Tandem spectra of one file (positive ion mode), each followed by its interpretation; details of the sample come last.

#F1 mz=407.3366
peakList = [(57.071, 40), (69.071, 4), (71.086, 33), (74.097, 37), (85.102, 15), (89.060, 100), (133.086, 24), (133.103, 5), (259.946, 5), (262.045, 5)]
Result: [M+H]+ of C22H46O6; probably Laureth-5, CCCCCCCCCCCCOCCOCCOCCOCCOCCO or a near isomer. Estimated probability 0.87. Observed at 10.5 min.
Possible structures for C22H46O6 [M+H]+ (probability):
  0.87 Laureth-5, CCCCCCCCCCCCOCCOCCOCCOCCOCCO
  0.13 not listed
Assigned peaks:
  m/z 85.102 C6H13+
  m/z 71.086 C5H11+
  m/z 69.071 C5H9+
  m/z 57.071 C4H9+

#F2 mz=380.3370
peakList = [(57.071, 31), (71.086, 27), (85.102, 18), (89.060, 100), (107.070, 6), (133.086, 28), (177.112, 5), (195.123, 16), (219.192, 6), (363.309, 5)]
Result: [M+NH4]+ of C20H42O5; probably 3,6,9,12-Tetraoxatetracosan-1-ol, CCCCCCCCCCCCOCCOCCOCCOCCO or a near isomer. Likely class: Organooxygen compounds. Estimated probability 0.81. Observed at 10.5 min.
Possible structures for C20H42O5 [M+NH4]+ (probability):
  0.81 3,6,9,12-Tetraoxatetracosan-1-ol, CCCCCCCCCCCCOCCOCCOCCOCCO
  0.05 2-[2-[2-[2-(5-methylundecoxy)ethoxy]ethoxy]ethoxy]ethanol, CCCCCCC(C)CCCCOCCOCCOCCOCCO
  0.14 not listed
Assigned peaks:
  m/z 195.123 C8H19O5+
  m/z 107.070 C4H11O3+
  m/z 85.102 C6H13+
  m/z 71.086 C5H11+
  m/z 57.071 C4H9+

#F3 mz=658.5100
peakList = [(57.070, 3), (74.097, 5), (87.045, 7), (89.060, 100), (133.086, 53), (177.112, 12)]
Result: Likely formula C33H68O11 ([M+NH4]+, ion C33H72NO11+). Estimated probability 0.78. Observed at 10.6 min.
Possible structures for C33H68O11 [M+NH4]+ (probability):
  0.23 C13-Alcohol-10-ethoxylate, CCCCCCCCCCCCCOCCOCCOCCOCCOCCOCCOCCOCCOCCOCCO
  0.20 CCCCCCCCCCCC(C)OCCOCCOCCOCCOCCOCCOCCOCCOCCOCCO
  0.05 CC(C)CCCCCCCCCCOCCOCCOCCOCCOCCOCCOCCOCCOCCOCCO
  0.52 not listed
Assigned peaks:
  m/z 177.112 C8H17O4+
  m/z 133.086 C6H13O3+
  m/z 89.060 C4H9O2+
  m/z 87.045 C4H7O2+

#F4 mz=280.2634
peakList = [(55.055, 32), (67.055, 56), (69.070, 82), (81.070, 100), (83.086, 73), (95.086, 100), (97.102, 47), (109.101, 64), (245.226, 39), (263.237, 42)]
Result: Tentatively the lipid FA 18:2 amide (C18H33NO, [M+H]+). Estimated probability 0.66. Observed at 10.6 min.
Assigned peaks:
  m/z 109.101 C8H13+
  m/z 97.102 C7H13+
  m/z 95.086 C7H11+
  m/z 83.086 C6H11+
  m/z 81.070 C6H9+
  m/z 69.070 C5H9+
  m/z 67.055 C5H7+
  m/z 55.055 C4H7+

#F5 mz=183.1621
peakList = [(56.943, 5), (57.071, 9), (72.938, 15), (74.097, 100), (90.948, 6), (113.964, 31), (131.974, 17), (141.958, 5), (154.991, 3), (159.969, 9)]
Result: Low-mass fragments fit 74.097 C4H12N+. Observed at 10.6 min.

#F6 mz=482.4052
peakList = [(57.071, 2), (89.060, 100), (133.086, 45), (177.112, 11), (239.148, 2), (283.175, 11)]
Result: Likely formula C25H52O7 ([M+NH4]+, ion C25H56NO7+). Estimated probability 0.89. Observed at 10.6 min.
Possible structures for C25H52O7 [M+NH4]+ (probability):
  0.27 CCCCCCCCCCCCCOCCOCCOCCOCCOCCOCCO
  0.08 CCCCCCCCCCCC(C)OCCOCCOCCOCCOCCOCCO (in silico)
  0.65 not listed
Assigned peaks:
  m/z 283.175 C12H27O7+

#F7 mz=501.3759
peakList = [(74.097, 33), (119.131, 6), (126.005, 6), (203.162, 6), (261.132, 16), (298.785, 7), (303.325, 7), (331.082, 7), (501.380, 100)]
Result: Best ion formula, uncertain: C26H54NaO7+. This scan alone may not settle the call. Observed at 10.7 min.

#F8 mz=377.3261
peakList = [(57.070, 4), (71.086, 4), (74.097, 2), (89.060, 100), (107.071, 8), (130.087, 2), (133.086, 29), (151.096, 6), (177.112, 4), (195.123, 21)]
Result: Tentatively 2-[2-[2-(2-tridecoxyethoxy)ethoxy]ethoxy]ethanol, CCCCCCCCCCCCCOCCOCCOCCOCCO or a related isomer (C21H44O5, [M+H]+). Estimated probability 0.57. Observed at 10.7 min.
Possible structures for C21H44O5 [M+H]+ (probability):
  0.57 2-[2-[2-(2-tridecoxyethoxy)ethoxy]ethoxy]ethanol, CCCCCCCCCCCCCOCCOCCOCCOCCO
  0.43 not listed
Assigned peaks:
  m/z 195.123 C8H19O5+
  m/z 151.096 C6H15O4+
  m/z 107.071 C4H11O3+
  m/z 57.070 C4H9+

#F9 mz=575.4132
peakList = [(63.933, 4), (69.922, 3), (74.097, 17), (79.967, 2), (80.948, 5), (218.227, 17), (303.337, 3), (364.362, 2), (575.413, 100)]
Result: Best ion formula, uncertain: C29H60NaO9+. This ion alone may not settle the call. Observed at 10.7 min.

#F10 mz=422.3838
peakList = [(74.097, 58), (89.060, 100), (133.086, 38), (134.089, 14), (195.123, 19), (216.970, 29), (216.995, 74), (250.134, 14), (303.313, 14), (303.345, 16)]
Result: Best ion formula, uncertain: C23H52NO5+. This scan alone may not settle the call. Estimated probability 0.78. Observed at 10.7 min.
Assigned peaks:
  m/z 195.123 C8H19O5+

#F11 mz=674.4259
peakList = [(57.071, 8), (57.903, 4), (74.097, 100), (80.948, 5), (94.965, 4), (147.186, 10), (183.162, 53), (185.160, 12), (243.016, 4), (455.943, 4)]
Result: Low-mass fragments fit 74.097 C4H12N+. Candidate ion formulas, none certain: C38H60NO9+ (score 0.30, explains 45%). Observed at 10.7 min.

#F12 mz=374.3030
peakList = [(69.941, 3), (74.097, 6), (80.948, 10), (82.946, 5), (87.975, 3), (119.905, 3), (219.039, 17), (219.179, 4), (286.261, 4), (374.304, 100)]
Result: Ion formula C22H41NNaO2+; adduct and structure open. This ion alone may not settle the call. Observed at 10.7 min.

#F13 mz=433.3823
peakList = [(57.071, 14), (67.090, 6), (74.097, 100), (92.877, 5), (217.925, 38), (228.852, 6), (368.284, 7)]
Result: Best ion formula, uncertain: C24H53N2O2S+. Estimated probability 0.57. Observed at 10.7 min.
Possible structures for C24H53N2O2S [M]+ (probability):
  0.46 CCCCCCCCCCCCCCCCS(=O)(=O)N(C)CCC[N+](C)(C)CC
  0.54 not listed
Assigned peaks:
  m/z 74.097 C4H12N+
  m/z 57.071 C4H9+

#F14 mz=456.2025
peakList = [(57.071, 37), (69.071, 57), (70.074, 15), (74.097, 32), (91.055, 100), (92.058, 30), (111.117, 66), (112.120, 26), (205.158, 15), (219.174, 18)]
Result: Low-mass fragments fit 111.117 C8H15+, 91.055 C7H7+, 74.097 C4H12N+, 69.071 C5H9+. Possible markers: 91.055 (benzyl or tropylium). Observed at 10.7 min.

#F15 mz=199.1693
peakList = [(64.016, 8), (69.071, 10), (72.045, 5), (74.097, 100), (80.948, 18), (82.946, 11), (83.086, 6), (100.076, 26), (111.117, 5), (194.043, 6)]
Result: Best ion formula, uncertain: C12H23O2+. This spectrum alone may not be enough to confirm it. Much of the strong signal is not assigned to this ion. Observed at 10.7 min.

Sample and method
Source given for the study: environmental samples
Instrument: Q Exactive
Preparation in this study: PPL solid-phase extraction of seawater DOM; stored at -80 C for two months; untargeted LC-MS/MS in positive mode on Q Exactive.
Sample metadata: method: LC-MS/MS positive mode, Q Exactive; setting: CTD cast seawater; material: seawater dissolved organic matter (PPL extract)
Dataset: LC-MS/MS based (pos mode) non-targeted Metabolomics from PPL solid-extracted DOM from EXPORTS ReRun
Tags: dom, EXPORTS, Marine Metabolomics
Repository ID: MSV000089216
